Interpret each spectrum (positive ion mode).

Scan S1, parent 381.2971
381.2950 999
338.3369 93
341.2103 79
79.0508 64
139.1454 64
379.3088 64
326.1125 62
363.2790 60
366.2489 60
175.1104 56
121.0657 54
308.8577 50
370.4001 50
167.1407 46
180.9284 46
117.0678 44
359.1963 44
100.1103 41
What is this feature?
Ion formula probably C21H42NaO4+. This scan alone may not settle the call. Observed at 7.8 min.

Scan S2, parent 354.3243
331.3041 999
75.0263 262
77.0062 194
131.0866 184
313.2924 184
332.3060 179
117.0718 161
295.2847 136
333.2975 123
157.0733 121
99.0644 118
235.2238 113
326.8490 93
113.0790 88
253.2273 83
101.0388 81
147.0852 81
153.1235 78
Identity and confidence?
Small ions: 101.0388 C8H5+. No formula scored well. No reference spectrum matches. Observed at 8.0 min.

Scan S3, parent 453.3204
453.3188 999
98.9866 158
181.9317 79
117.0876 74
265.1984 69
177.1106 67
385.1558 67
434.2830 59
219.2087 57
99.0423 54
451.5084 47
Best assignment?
Ion formula probably C26H45O6+. This scan alone may not settle the call. Observed at 8.0 min.

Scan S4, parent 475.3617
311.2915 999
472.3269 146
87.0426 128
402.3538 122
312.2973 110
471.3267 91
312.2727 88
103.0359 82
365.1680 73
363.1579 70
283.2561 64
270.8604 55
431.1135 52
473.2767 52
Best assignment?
Ion formula probably C26H51O7+. This scan alone may not settle the call. Observed at 8.1 min.

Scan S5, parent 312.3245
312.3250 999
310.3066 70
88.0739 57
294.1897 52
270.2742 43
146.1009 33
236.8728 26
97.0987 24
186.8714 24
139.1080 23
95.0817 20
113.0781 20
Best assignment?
Composition C20H42NO+; not identified further. This scan alone may not settle the call. Observed at 8.1 min.

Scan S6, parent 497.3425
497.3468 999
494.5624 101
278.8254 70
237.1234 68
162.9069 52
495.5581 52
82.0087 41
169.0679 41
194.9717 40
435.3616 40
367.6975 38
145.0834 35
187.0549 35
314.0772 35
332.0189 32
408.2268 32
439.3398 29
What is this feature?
Ion formula probably C26H50NaO7+. This ion alone may not settle the call. Observed at 8.1 min.

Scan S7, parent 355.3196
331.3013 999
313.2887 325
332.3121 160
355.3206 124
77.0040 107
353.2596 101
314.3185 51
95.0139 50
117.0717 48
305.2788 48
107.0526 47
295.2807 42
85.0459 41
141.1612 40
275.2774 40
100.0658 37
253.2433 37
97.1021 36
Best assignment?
Ion formula probably C22H43O3+. This scan alone may not settle the call. Much of the strong signal is not assigned to this ion. Observed at 8.1 min.

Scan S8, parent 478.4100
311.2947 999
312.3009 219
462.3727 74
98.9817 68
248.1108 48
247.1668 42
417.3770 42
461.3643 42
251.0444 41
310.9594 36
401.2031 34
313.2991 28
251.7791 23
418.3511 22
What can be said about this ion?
Composition C26H56NO6+; not identified further. Much of the strong signal is not assigned to this ion. Observed at 8.2 min.

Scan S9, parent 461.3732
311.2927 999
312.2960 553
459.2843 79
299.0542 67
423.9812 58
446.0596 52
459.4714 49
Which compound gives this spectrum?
Ion formula probably C28H49N2O3+. Estimated probability 0.88. Observed at 8.2 min.
Fragment ions: m/z 311.2927 C20H39O2+
Candidates for C28H50N2O4 [M+H-H2O]+, with the chance of each: Carpaine, CC1NC2CCCCCCCC(=O)OC3CCC(CCCCCCCC(=O)OC1CC2)NC3C, p=30% | none of these, p=70%

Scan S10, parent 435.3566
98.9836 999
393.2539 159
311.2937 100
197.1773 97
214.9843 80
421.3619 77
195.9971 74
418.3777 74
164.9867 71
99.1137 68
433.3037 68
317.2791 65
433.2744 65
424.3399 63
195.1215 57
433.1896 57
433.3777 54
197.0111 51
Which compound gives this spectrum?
Ion formula probably C24H48N2NaO3+. Estimated probability 0.53. Observed at 8.3 min.
Fragment ions: m/z 311.2937 C20H39O2+
Candidates for C24H48N2O3 [M+Na]+, with the chance of each: 2-amino-6-(octadecanoylamino)hexanoic acid, CCCCCCCCCCCCCCCCCC(=O)NCCCCC(N)C(=O)O, p=46% | none of these, p=54%

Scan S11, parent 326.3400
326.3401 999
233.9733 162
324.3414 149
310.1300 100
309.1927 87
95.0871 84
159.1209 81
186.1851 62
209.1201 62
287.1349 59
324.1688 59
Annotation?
Ion formula probably C21H44NO+. This scan alone may not settle the call. Observed at 8.3 min.

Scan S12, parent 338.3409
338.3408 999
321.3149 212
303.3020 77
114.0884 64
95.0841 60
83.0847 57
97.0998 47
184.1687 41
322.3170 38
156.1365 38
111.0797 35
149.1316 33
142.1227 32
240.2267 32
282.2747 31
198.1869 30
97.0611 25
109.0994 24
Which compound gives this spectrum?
Ion formula probably C22H44NO+. This scan alone may not settle the call. Observed at 8.4 min.

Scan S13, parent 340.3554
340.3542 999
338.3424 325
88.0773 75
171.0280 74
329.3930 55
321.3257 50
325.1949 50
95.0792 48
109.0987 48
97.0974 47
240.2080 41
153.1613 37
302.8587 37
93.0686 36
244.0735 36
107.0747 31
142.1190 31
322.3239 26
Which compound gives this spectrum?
Composition C22H46NO+; not identified further. This scan alone may not settle the call. Observed at 8.6 min.

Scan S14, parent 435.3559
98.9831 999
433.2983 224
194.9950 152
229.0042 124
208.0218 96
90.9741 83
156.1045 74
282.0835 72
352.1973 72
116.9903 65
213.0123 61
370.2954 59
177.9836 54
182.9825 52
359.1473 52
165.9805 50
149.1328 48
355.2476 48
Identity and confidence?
Tentatively Tris(2-ethylhexyl)phosphate, CCCCC(CC)COP(=O)(OCC(CC)CCCC)OCC(CC)CCCC (C24H51O4P, [M+H]+). Class: Organic phosphoric acids and derivatives. Estimated probability 0.63. Observed at 8.6 min.
Fragment ions: m/z 98.9831 H4O4P+ | m/z 149.1328 C11H17+
Candidates for C24H51O4P [M+H]+, with the chance of each: Tris(2-ethylhexyl)phosphate, CCCCC(CC)COP(=O)(OCC(CC)CCCC)OCC(CC)CCCC, p=63% | dodecyl dihexyl phosphate, CCCCCCCCCCCCOP(=O)(OCCCCCC)OCCCCCC, p=8% | trioctyl phosphate, CCCCCCCCOP(=O)(OCCCCCCCC)OCCCCCCCC, p=6% | didodecyl hydrogen phosphate, CCCCCCCCCCCCOP(=O)(O)OCCCCCCCCCCCC, p=3% | none of these, p=20%

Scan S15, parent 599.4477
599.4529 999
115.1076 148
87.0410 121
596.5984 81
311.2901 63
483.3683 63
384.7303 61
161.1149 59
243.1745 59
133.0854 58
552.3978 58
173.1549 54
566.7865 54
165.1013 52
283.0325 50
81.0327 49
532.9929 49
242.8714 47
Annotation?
Ion formula probably C34H63O8+. This scan alone may not settle the call. Observed at 8.7 min.

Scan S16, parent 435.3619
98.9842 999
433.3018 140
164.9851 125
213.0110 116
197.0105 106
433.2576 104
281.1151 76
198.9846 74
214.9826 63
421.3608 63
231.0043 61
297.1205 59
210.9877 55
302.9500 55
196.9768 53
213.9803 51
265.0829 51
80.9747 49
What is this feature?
Ion formula probably C24H52O4P+. This scan alone may not settle the call. Estimated probability 0.83. Observed at 8.8 min.
Fragment ions: m/z 98.9842 H4O4P+
Candidates for C24H51O4P [M+H]+, with the chance of each: Tris(2-ethylhexyl)phosphate, CCCCC(CC)COP(=O)(OCC(CC)CCCC)OCC(CC)CCCC, p=17% | none of these, p=83%

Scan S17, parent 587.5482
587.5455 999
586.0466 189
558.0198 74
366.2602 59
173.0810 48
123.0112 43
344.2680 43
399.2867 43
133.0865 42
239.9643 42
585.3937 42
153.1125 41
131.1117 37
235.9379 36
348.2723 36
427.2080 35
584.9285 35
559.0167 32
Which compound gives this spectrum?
Ion formula probably C36H72N2NaO2+. This ion alone may not settle the call. Observed at 8.9 min.

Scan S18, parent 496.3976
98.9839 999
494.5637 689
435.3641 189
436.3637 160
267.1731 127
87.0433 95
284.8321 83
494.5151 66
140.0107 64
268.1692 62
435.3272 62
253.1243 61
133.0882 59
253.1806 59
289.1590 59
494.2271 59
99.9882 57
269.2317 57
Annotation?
Ion formula probably C27H55NNaO5+. This ion alone may not settle the call. Observed at 9.0 min.

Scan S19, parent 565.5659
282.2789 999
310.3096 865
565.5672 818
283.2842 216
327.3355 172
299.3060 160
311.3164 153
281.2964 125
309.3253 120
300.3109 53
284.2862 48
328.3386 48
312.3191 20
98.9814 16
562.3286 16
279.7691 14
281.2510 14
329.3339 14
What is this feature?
Likely N-[2-(hexadecanoylamino)ethyl]octadecanamide, CCCCCCCCCCCCCCCCCC(=O)NCCNC(=O)CCCCCCCCCCCCCCC or a close isomer (C36H72N2O2, [M+H]+). Estimated probability 0.73. Observed at 9.1 min.
Fragment ions: m/z 282.2789 C18H36NO+ | m/z 299.3060 C18H39N2O+ | m/z 309.3253 C20H41N2+ | m/z 310.3096 C20H40NO+ | m/z 327.3355 C20H43N2O+ | m/z 565.5672 C36H73N2O2+ precursor
Candidates for C36H72N2O2 [M+H]+, with the chance of each: N-[2-(hexadecanoylamino)ethyl]octadecanamide, CCCCCCCCCCCCCCCCCC(=O)NCCNC(=O)CCCCCCCCCCCCCCC, p=73% | none of these, p=27%

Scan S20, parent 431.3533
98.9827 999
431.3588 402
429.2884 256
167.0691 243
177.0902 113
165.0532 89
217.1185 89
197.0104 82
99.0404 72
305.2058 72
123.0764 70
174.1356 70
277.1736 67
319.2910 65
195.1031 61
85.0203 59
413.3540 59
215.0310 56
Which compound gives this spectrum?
Composition C28H47O3+; not identified further. This scan alone may not settle the call. Much of the strong signal is not assigned to this ion. Observed at 9.2 min.

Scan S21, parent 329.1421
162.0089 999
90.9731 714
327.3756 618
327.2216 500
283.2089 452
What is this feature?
Ion formula probably C19H22ClN2O+. Observed at 9.4 min.

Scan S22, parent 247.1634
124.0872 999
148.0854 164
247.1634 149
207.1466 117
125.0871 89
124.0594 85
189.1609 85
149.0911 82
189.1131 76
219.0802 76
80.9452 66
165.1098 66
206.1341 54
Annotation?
Ion formula probably C11H23N2O4+. This scan alone may not settle the call. Estimated probability 0.69. Observed at 9.4 min.
Fragment ions: m/z 124.0594 C3H10NO4+ | m/z 247.1634 C11H23N2O4+ precursor

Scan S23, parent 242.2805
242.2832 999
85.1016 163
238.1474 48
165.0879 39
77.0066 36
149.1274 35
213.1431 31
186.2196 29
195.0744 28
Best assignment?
No formula scored well. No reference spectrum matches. Observed at 9.5 min.

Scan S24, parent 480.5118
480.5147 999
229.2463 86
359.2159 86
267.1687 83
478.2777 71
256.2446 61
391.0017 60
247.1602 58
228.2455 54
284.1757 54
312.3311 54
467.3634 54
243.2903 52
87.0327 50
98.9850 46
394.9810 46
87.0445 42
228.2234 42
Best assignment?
Ion formula probably C32H66NO+. This scan alone may not settle the call. Observed at 9.5 min.

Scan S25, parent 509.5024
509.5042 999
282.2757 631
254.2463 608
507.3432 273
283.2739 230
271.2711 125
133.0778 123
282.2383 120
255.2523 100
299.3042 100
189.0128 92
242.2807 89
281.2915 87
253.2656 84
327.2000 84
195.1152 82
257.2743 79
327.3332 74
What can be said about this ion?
Ion formula probably C32H65N2O2+. This scan alone may not settle the call. Observed at 9.7 min.

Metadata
Sample origin: Homo sapiens
Acquired on: maXis
Study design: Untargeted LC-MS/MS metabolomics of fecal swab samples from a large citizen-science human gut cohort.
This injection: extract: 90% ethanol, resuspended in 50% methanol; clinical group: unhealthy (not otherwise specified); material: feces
Dataset: AmericanGut3K dataset
Accession: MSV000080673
